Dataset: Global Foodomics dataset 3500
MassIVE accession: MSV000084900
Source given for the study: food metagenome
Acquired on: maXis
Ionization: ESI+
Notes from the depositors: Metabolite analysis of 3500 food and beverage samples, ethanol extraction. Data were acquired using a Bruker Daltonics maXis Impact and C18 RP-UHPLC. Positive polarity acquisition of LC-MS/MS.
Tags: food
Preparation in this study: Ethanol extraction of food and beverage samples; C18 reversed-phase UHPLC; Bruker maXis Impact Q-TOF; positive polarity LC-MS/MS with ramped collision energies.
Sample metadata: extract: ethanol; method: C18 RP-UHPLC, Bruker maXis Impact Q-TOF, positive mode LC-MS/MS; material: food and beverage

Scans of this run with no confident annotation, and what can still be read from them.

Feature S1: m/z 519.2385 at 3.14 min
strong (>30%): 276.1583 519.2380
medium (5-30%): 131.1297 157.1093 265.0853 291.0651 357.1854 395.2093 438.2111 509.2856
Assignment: Losses from the precursor: C6H10O5 to 357.1854. Small ions: 131.1297 C5H15N4+. Formula: undetermined. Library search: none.

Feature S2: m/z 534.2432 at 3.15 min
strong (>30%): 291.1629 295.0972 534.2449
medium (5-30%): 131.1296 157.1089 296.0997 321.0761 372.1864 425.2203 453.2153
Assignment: Small ions: 157.1089 C6H13N4O+, 131.1296 C5H15N4+. Formula: undetermined. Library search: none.

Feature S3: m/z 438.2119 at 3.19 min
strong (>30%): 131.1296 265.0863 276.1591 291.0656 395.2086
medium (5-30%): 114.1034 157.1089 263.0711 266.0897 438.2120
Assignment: Losses from the precursor: C6H10O5 to 276.1591. Small ions: 157.1089 C6H13N4O+, 131.1296 C5H15N4+. Formula: undetermined. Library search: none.

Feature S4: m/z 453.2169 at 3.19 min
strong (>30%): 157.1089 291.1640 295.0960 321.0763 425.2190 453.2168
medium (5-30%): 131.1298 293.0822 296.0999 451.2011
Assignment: Losses from the precursor: C6H10O5 to 291.1640. Small ions: 157.1089 C6H13N4O+, 131.1298 C5H15N4+. Formula: undetermined. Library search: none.

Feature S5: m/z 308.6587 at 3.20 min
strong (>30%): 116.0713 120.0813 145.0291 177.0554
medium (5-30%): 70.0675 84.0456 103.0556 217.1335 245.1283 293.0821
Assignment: Formula: undetermined. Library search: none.

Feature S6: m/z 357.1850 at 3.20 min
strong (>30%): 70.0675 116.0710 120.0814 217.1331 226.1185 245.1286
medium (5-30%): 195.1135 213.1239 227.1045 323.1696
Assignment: Small ions: 120.0814 C8H10N+, 116.0710 C5H10NO2+. Formula: undetermined. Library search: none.

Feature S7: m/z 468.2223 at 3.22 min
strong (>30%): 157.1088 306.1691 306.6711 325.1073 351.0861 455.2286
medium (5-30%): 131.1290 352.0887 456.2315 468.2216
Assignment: Losses from the precursor: C6H10O5 to 306.1691. Small ions: 157.1088 C6H13N4O+, 131.1290 C5H15N4+. Formula: undetermined. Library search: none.

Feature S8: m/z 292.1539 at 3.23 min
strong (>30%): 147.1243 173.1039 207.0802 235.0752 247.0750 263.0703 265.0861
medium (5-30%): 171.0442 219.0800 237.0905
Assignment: Small ions: 173.1039 C6H13N4O2+, 147.1243 C5H15N4O+. Formula: undetermined. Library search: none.

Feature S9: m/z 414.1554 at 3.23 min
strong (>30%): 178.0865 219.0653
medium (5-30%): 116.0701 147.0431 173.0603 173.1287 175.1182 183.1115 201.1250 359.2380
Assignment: Best ion formula, uncertain: C22H24NO7+.
Peak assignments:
219.0653 C12H11O4+
178.0865 C10H12NO2+
173.0603 C11H9O2+
116.0701 C5H10NO2+

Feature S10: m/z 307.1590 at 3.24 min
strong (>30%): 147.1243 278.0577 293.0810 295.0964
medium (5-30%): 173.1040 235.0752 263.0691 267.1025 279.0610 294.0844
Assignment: Reads as metal adduct ion.

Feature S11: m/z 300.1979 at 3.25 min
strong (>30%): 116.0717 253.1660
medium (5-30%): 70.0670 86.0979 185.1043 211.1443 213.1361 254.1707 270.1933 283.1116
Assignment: Formula: undetermined. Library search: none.

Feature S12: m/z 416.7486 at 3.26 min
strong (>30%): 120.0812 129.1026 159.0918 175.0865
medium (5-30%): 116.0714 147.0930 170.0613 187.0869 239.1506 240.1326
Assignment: Small ions: 159.0918 C10H11N2+, 129.1026 C6H13N2O+, 120.0812 C8H10N+, 116.0714 C5H10NO2+. Formula: undetermined. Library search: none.

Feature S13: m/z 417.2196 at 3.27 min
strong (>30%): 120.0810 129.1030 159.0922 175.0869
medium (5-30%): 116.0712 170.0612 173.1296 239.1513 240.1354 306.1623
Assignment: Small ions: 159.0922 C10H11N2+, 129.1030 C6H13N2O+, 120.0810 C8H10N+, 116.0712 C5H10NO2+. Formula: undetermined. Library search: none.

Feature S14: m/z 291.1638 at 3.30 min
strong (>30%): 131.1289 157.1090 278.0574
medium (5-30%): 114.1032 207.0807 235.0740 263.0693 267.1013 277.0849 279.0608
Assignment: Small ions: 131.1289 C5H15N4+, 114.1032 C5H12N3+. Formula: undetermined. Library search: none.

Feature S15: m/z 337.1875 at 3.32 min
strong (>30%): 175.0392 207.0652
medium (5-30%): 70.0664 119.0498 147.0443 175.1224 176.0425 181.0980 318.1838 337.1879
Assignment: Tentatively Sinapoylagmatine, COc1cc(C=CC(=O)NCCCCN=C(N)N)cc(OC)c1O (C16H24N4O4, [M+H]+). Class: Cinnamic acids and derivatives.
Peak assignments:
337.1879 precursor
207.0652 C11H11O4+
181.0980 C9H13N2O2+
175.0392 C10H7O3+
147.0443 C9H7O2+
119.0498 C8H7O+
Chance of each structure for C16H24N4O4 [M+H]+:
Sinapoylagmatine, COc1cc(C=CC(=O)NCCCCN=C(N)N)cc(OC)c1O 0.61
other 0.39
